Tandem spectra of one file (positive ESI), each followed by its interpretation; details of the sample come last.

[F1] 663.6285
55.0551=5.5 = C4H7+ | 57.0707=34.8 = C4H9+ | 67.0551=8.3 = C5H7+ | 69.0706=9.4 = C5H9+ | 71.0862=26.4 = C5H11+ | 76.0185=1.4 | 81.0704=15.3 = C6H9+ | 83.0862=11.0 = C6H11+ | 85.1017=18.4 = C6H13+ | 95.0860=20.9 = C7H11+ | 97.0371=2.7 | 97.1016=11.8 = C7H13+ | 99.1174=1.3 | 109.1014=14.5 = C8H13+ | 111.1172=4.9 = C8H15+ | 123.1171=4.8 = C9H15+ | 125.1328=1.4 = C9H17+ | 131.8480=1.5 | 137.1329=2.8 = C10H17+ | 235.0749=1.7 | 239.2374=2.2 = C16H31O+ | 327.0799=3.0 | 351.3641=1.9 | 383.1432=4.6 | 439.2042=9.1 | 495.2658=20.3 | 551.3315=9.8 | 607.3908=9.8 | 663.6274=100.0 = precursor
Call: Tentative composition C43H83O4+. tR 15.5 min. CE 30.

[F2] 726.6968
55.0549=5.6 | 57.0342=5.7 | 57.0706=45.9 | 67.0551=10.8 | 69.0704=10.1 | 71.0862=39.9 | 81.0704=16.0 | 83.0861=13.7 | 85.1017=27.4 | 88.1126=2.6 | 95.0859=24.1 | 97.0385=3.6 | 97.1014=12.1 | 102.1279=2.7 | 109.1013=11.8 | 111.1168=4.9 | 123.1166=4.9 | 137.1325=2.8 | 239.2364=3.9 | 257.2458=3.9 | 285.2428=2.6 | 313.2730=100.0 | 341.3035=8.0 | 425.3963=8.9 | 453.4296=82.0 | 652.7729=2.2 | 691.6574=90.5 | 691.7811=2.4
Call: The ion is C45H92NO5+. tR 15.8 min. CE 30.

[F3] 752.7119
55.0550=9.3 = C4H7+ | 57.0341=5.6 = C3H5O+ | 57.0707=41.3 = C4H9+ | 67.0549=17.1 = C5H7+ | 69.0705=19.6 = C5H9+ | 71.0862=36.6 = C5H11+ | 81.0704=29.5 = C6H9+ | 83.0860=36.5 = C6H11+ | 85.1019=26.0 = C6H13+ | 88.1125=11.3 | 89.0595=5.0 | 95.0860=36.7 = C7H11+ | 97.0393=5.1 | 97.1015=26.7 = C7H13+ | 102.1283=5.4 | 109.1013=24.0 = C8H13+ | 111.1168=9.9 = C8H15+ | 123.1170=9.9 = C9H15+ | 135.1163=7.2 = C10H15+ | 137.1323=6.5 = C10H17+ | 151.8090=4.7 | 285.2415=12.2 | 303.2733=4.6 | 313.2729=43.3 | 339.2885=54.5 | 341.3029=8.7 | 367.3203=5.5 | 387.0603=4.5 | 453.4301=43.4 = C29H57O3+ | 479.4474=23.8 = C31H59O3+ | 481.4233=8.2 | 493.4231=8.0 | 507.4346=9.8 | 631.0198=5.5 | 651.2249=4.9 | 717.6740=100.0
Call: Tentative composition C47H94NO5+. Class: Glycerolipids. tR 15.8 min. CE 30.

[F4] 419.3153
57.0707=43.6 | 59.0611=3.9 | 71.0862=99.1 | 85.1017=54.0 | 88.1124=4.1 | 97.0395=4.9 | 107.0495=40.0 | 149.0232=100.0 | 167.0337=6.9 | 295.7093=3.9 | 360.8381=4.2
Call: Small ions: 107.0495 C7H7O+, 85.1017 C6H13+, 71.0862 C5H11+. No formula scored well. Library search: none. tR 15.9 min. CE 30.

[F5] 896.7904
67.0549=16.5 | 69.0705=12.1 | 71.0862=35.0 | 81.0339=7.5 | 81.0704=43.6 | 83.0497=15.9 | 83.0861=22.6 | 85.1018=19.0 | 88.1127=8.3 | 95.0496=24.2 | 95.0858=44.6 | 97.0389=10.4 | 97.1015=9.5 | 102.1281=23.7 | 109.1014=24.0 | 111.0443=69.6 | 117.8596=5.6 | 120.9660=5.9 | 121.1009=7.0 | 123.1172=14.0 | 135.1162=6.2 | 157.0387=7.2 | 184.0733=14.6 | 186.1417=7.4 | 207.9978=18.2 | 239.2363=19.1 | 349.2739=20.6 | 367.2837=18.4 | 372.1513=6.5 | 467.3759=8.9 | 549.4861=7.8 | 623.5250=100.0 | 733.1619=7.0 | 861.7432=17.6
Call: Small ions: 123.1172 C9H15+, 111.0443 C6H7O2+, 109.1014 C8H13+, 102.1281 C6H16N+, 97.1015 C7H13+, 95.0858 C7H11+, 95.0496 C6H7O+, 88.1127 C5H14N+, 85.1018 C6H13+, 83.0861 C6H11+, 83.0497 C5H7O+, 81.0704 C6H9+, 81.0339 C5H5O+, 71.0862 C5H11+, 69.0705 C5H9+. No formula scored well. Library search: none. tR 16.0 min. CE 30.

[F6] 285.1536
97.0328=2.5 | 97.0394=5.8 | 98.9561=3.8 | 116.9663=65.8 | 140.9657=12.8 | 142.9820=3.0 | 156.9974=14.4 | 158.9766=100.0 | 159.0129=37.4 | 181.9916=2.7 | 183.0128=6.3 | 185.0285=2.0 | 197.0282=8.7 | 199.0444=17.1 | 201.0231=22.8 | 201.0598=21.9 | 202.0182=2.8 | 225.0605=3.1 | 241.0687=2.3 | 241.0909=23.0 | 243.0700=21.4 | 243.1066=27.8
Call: Small ions: 97.0394 C4H5N2O+. No formula scored well. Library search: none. The spectrum may be mixed. tR 16.0 min. CE 30.

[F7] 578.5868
57.0706=62.1 = C4H9+ | 69.0706=66.1 = C5H9+ | 71.0862=61.2 = C5H11+ | 81.0705=57.6 = C6H9+ | 83.0860=67.7 = C6H11+ | 95.0861=40.6 = C7H11+ | 97.0363=52.2 | 97.1017=100.0 = C7H13+ | 109.1018=50.9 = C8H13+ | 111.1173=32.3 = C8H15+ | 135.1165=29.9 = C10H15+ | 149.1317=27.0 | 219.2107=69.8 = C16H27+ | 233.7994=24.1 | 237.2198=52.3 | 318.2844=25.9 | 345.9671=23.9 | 402.4695=27.2 | 541.7643=24.3
Call: Tentative composition C38H76NO2+. tR 16.2 min. CE 30.

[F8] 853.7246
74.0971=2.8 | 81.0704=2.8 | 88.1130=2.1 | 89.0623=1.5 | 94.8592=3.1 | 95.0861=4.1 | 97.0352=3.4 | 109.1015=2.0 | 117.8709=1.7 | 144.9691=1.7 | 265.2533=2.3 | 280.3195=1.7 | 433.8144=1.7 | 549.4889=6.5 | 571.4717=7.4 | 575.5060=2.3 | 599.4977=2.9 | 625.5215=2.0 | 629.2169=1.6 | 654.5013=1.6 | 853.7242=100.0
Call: Tentative composition C53H98NaO6+. tR 16.5 min. CE 30.

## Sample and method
Organism: Mus musculus
Mass spectrometer: Thermo Q Exactive Plus Orbitrap
Sample metadata: time: 48 hours after transfection; strain: N2A Piezo1 knockout cell line; material: Neuro2A cells; method: positive ionization, reversed phase lipidomics; chromatography: Reversed phase; Agilent InfinityLab Poroshell 120 EC-C18 (100 x 3mm,2.7um)
Title: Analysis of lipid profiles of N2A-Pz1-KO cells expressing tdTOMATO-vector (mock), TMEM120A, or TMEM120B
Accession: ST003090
